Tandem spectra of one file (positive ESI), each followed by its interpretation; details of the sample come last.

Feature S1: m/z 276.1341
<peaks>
87.042;21
89.060;41
99.054;24 [C4H7N2O+]
152.007;18
156.078;7
159.096;25
159.111;17
170.056;4
188.070;77 [C11H10NO2+ (loss of C3H8N2O)]
205.099;100 [C11H13N2O2+ (loss of C3H5NO)]
205.947;6
206.096;19
216.936;32
216.986;25
233.147;35
234.990;8
236.948;20
252.955;16
254.954;19
257.246;21
259.229;14
273.108;12
276.134;81 [C14H18N3O3+ precursor]
</peaks>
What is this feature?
C14H18N3O3+; most likely C14H17N3O3 as [M+H]+. No structure assigned. Confidence 0.77. Elutes at 2.0 min.
Structure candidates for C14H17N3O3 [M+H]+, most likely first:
  Alanyl-tryptophan, CC(N)C(=O)NC(Cc1c[nH]c2ccccc12)C(=O)O: 46%
  CC(N)C(=O)NC(Cc1cc2ccccc2[nH]1)C(=O)O: 3%
  not listed: 51%

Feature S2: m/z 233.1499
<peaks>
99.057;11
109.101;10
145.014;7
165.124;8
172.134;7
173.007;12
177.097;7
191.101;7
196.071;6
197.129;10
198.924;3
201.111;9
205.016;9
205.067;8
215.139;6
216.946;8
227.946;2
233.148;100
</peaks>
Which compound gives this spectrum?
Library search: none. Formula: undetermined. Losses from the precursor: H2O to 215.139, 2 H2O to 197.129. Fragments with one fitting formula: 99.057 C4H7N2O+. Elutes at 2.1 min.

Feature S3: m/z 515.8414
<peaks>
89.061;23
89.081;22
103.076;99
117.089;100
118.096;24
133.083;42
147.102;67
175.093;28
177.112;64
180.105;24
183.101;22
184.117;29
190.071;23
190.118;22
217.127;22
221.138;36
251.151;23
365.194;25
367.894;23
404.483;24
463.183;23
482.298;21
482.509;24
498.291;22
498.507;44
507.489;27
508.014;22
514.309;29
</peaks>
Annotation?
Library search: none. Formula: undetermined. Fragments with one fitting formula: 118.096 C4H12N3O+, 89.061 C4H9O2+. Elutes at 4.3 min.

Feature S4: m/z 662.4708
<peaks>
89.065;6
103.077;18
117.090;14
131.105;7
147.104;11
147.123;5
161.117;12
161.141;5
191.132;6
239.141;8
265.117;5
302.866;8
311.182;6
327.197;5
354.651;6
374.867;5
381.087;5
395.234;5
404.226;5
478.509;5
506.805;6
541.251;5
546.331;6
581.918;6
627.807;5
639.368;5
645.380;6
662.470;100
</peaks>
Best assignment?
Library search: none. Formula: undetermined. Fragments with one fitting formula: 161.141 C6H17N4O+, 147.123 C5H15N4O+. Elutes at 4.6 min.

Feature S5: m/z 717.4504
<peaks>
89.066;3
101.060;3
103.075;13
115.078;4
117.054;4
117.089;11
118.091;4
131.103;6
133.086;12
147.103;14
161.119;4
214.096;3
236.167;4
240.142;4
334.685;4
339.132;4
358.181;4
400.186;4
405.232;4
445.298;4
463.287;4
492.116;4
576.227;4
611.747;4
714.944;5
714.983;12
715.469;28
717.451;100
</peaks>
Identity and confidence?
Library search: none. Formula: undetermined. Fragments with one fitting formula: 117.054 C5H9O3+. Elutes at 5.8 min.

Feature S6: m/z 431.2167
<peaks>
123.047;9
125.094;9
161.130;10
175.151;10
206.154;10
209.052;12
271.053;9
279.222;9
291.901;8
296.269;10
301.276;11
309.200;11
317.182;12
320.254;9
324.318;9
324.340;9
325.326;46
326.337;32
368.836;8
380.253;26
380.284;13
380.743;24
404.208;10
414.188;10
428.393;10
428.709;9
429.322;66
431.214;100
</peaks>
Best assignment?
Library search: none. Formula: undetermined. Losses from the precursor: NH3 to 414.188, HCN to 404.208. Elutes at 6.4 min.

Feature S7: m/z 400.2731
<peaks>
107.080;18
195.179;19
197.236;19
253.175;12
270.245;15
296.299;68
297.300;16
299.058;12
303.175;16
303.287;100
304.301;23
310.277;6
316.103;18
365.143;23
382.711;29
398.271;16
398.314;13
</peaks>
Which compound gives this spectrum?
Tentative composition C18H42NO6S+. This ion alone may not settle the call. Elutes at 6.8 min.

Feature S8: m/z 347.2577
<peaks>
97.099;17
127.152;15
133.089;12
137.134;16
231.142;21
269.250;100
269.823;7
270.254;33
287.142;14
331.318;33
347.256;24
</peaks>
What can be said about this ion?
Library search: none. Formula: undetermined. Fragments with one fitting formula: 137.134 C10H17+, 97.099 C7H13+. Elutes at 7.5 min.

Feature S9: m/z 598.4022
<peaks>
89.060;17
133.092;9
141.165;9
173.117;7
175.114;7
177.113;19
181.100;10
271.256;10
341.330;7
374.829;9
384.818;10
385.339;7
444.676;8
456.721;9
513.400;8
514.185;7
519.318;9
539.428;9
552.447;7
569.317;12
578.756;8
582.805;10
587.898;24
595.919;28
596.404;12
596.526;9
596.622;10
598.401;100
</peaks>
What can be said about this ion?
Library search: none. Formula: undetermined. Fragments with one fitting formula: 141.165 C10H21+, 89.060 C4H9O2+. Elutes at 8.2 min.

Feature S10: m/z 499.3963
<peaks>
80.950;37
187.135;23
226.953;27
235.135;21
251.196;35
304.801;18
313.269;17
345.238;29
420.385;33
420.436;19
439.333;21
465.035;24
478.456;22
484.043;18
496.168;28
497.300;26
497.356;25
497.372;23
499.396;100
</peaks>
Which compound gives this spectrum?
Tentative composition C27H56NaO6+. This ion alone may not settle the call. Some main peaks are unassigned, so the spectrum may be mixed. Elutes at 8.3 min.

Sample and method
Source: Homo sapiens
Acquired on: maXis
Run details: material: facial skin swab; method: C18 reverse phase, ESI positive, maXis; extract: ethanol-water 1:1; clinical group: healthy
Study: Shiseido skin samples
